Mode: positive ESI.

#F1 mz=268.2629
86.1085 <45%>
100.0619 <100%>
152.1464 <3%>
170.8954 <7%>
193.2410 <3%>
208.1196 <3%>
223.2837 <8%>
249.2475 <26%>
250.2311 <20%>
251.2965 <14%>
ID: Best ion formula, uncertain: C17H34NO+. A better scan would help confirm this. Some main peaks are unassigned, so the spectrum may be mixed. Eluted at 9.4 min.

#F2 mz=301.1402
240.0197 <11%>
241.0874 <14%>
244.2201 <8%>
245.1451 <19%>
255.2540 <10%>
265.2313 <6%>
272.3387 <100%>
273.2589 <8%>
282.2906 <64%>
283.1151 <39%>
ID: The ion is C16H22NaO4+. Another ion of the same compound would help confirm this. Eluted at 8.0 min.

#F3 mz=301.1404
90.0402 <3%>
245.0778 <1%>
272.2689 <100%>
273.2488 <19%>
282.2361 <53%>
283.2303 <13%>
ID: The ion is C16H22NaO4+. Another ion of the same compound would help confirm this. Some main peaks are unassigned, so the spectrum may be mixed. Eluted at 8.3 min.

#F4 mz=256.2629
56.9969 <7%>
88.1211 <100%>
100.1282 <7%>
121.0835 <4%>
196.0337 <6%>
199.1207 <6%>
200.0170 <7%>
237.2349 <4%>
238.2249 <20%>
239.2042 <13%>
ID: Best ion formula, uncertain: C16H34NO+. Some main peaks are unassigned, so the spectrum may be mixed. Eluted at 9.2 min.

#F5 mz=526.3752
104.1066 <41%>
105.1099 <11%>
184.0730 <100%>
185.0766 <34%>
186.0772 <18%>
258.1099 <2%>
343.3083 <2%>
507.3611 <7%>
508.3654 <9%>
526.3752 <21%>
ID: Best ion formula, uncertain: C26H55NO7P+. The selected precursor is its M+2 isotope peak. (p = 0.75). Eluted at 9.1 min.

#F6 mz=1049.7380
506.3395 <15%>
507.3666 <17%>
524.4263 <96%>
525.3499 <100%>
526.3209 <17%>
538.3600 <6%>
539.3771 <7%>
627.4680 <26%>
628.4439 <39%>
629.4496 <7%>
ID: Best ion formula, uncertain: C52H109N2O14P2+. The selected precursor is its M+2 isotope peak. Eluted at 9.0 min.

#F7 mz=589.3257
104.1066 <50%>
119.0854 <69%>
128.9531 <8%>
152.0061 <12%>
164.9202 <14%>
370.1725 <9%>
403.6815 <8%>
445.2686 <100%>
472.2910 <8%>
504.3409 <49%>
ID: Small ions: 119.0854 C9H11+, 104.1066 C5H14NO+. Eluted at 8.2 min.

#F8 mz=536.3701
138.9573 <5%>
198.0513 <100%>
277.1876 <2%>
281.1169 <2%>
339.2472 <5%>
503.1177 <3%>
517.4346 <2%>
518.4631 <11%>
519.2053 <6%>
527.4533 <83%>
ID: Best ion formula, uncertain: C27H55NO7P+. Eluted at 8.8 min.

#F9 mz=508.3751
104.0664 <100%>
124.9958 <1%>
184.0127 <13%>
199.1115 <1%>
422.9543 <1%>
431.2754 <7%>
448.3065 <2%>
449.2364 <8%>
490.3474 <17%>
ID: Best ion formula, uncertain: C26H55NO6P+. A better scan would help confirm this. Eluted at 8.3 min.

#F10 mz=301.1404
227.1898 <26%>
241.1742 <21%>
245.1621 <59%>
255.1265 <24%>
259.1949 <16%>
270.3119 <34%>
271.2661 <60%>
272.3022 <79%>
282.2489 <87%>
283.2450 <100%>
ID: Best ion formula, uncertain: C16H22NaO4+. A better scan would help confirm this. Eluted at 9.5 min.

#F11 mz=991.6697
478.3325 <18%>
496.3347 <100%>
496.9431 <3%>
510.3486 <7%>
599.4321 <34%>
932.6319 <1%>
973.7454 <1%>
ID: Best ion formula, uncertain: C48H101N2O14P2+. (p = 0.82). Eluted at 7.6 min.
Annotated peaks: 478.3325 C31H44NO3+; 599.4321 C29H65N2O6P2+

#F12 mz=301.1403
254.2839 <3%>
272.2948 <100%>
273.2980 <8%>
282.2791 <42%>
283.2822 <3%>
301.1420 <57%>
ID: The ion is C16H22NaO4+. Another ion of the same compound would help confirm this. Eluted at 8.8 min.

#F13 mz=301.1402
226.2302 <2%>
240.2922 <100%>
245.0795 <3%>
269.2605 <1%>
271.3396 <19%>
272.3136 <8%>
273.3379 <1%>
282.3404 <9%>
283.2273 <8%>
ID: Best ion formula, uncertain: C16H22NaO4+. A better scan would help confirm this. Some main peaks are unassigned, so the spectrum may be mixed. Eluted at 9.4 min.

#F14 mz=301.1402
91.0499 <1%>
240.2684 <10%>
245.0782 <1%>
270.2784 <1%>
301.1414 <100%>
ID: Likely formula C16H22O4 ([M+Na]+, ion C16H22NaO4+). Eluted at 9.3 min.

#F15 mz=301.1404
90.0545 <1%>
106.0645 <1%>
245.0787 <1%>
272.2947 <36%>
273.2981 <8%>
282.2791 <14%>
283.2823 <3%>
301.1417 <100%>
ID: The ion is C16H22NaO4+. Another ion of the same compound would help confirm this. Eluted at 8.3 min.

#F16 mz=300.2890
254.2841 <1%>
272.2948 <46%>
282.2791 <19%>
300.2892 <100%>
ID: Likely formula C18H37NO2 ([M+H]+, ion C18H38NO2+). (p = 0.84). Eluted at 8.8 min.
Annotated peaks: 272.2948 C17H38NO+ (loss of CO); 282.2791 C18H36NO+ (loss of H2O); 300.2892 precursor

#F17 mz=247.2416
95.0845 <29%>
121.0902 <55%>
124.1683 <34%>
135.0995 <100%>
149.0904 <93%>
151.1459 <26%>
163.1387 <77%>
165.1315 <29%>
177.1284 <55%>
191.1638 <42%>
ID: The ion is C18H31+. A better scan would help confirm this. Some main peaks are unassigned, so the spectrum may be mixed. Eluted at 9.5 min.

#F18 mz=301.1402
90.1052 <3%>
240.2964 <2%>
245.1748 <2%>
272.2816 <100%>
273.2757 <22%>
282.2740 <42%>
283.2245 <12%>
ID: Best ion formula, uncertain: C16H22NaO4+. Another ion of the same compound would help confirm this. Some main peaks are unassigned, so the spectrum may be mixed. Eluted at 8.2 min.

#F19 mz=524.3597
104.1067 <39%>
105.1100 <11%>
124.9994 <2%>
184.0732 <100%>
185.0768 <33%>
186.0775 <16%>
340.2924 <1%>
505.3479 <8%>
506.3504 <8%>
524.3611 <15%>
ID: Best ion formula, uncertain: C26H53NO7P+. The selected precursor is its M+2 isotope peak. (p = 0.87). Eluted at 7.6 min.

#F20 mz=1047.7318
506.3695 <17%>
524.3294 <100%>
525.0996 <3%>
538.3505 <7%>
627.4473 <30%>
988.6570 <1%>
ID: Best ion formula, uncertain: C52H109N2O14P2+. Another ion of the same compound would help confirm this. Some main peaks are unassigned, so the spectrum may be mixed. Eluted at 9.0 min.

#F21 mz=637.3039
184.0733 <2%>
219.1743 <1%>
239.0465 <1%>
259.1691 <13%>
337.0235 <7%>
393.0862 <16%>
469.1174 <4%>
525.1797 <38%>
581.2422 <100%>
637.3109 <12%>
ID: Mass differences fit C4H8 to 581.2422. Ranked ion formulas (unconfirmed): C29H49O15+ (score 0.72, explains 94%); C27H50NaO15+ (score 0.23, explains 100%). If right, neutral C29H48O15, [M+H]+. Assuming C29H49O15+: fragments: 581.2422 C25H41O15+, 525.1797 C21H33O15+, 393.0862 C11H21O15+, 337.0235 C7H13O15+, 259.1691 C17H23O2+. Eluted at 8.0 min.

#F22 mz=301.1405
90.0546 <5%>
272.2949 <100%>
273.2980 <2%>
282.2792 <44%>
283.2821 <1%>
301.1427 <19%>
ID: The ion is C16H22NaO4+. Another ion of the same compound would help confirm this. Eluted at 8.6 min.

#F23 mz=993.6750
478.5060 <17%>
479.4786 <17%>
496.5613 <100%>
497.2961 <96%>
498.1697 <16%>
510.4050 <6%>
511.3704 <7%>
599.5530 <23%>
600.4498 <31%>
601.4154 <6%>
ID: The ion is C48H101N2O14P2+. The selected precursor is its M+2 isotope peak. (p = 0.92). Eluted at 7.4 min.

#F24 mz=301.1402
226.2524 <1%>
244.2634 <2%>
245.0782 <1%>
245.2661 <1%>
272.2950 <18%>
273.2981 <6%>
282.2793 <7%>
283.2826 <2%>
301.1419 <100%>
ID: Best ion formula, uncertain: C16H22NaO4+. Another ion of the same compound would help confirm this. Eluted at 8.1 min.

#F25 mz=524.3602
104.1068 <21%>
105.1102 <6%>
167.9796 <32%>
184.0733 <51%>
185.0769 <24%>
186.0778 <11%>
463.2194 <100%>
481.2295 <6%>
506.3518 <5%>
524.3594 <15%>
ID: Best ion formula, uncertain: C26H53NO7P+. The selected precursor is its M+2 isotope peak. Eluted at 7.8 min.

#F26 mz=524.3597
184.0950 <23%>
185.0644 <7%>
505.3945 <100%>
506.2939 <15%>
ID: Best ion formula, uncertain: C26H53NO7P+. The selected precursor is its M+2 isotope peak. Eluted at 7.6 min.

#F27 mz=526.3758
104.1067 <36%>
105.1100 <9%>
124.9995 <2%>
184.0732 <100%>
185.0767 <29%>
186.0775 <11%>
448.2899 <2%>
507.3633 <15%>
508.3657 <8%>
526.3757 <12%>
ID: The ion is C26H55NO7P+. The selected precursor is its M+2 isotope peak. (p = 0.95). Eluted at 8.9 min.

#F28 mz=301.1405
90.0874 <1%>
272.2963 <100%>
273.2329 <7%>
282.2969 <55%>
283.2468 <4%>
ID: The ion is C16H22NaO4+. Another ion of the same compound would help confirm this. Some main peaks are unassigned, so the spectrum may be mixed. Eluted at 8.6 min.

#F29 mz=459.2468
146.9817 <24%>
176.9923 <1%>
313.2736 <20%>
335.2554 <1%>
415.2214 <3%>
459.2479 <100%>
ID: Tentatively C=COP(=O)(O)OCC(O)COC(=O)CCCCCCCCCCCCCCC or a related isomer (C21H41O7P, [M+Na]+). (p = 0.51). Eluted at 7.5 min.
Annotated peaks: 146.9817 C2H5NaO4P+; 313.2736 C19H37O3+ (loss of C2H4NaO4P); 415.2214 C19H37NaO6P+ (loss of C2H4O); 459.2479 precursor
Structure candidates for C21H41O7P [M+Na]+, most likely first: C=COP(=O)(O)OCC(O)COC(=O)CCCCCCCCCCCCCCC: 25%; CCCCCCCCCCCCCCCC(=O)OCC(O)COP1(=O)OCCO1 (in silico): 10%; not listed: 65%

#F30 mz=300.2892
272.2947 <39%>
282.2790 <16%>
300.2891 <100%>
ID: Likely formula C18H37NO2 ([M+H]+, ion C18H38NO2+). A better scan would help confirm this. (p = 0.72). Eluted at 8.3 min.
Annotated peaks: 272.2947 C17H38NO+ (loss of CO); 282.2790 C18H36NO+ (loss of H2O); 300.2891 precursor

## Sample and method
Organism or sample type: Homo sapiens
Study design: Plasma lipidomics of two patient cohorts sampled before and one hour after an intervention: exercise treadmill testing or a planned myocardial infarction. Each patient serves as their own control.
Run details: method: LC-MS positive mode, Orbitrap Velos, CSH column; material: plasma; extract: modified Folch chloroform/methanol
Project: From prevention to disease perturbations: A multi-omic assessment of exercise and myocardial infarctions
